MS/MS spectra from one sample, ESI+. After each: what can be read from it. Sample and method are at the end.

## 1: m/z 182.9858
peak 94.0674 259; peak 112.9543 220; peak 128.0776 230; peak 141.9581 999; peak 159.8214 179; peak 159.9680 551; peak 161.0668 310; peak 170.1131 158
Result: Likely inorganic or metal-containing ion. A better scan would help confirm this. tR 1.0 min.

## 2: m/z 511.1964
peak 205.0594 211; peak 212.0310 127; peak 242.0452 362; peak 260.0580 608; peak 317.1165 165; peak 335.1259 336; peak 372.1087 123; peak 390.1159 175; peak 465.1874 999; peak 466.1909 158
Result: Neutral losses: CH2O2 to 465.1874. Formula candidates: C20H35N2O11S+ (100% of fragment height); C23H31N2O11+ (96% of fragment height). tR 1.0 min.

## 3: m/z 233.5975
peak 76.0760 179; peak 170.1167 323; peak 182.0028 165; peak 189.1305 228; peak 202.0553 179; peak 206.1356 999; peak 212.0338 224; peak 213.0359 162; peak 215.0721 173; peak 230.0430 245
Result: Unassigned. tR 1.0 min.

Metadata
Organism: Homo sapiens
Acquired on: maXis
Preparation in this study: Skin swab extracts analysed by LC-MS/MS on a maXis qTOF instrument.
Material: skin swab extract
Dataset: skin swabs
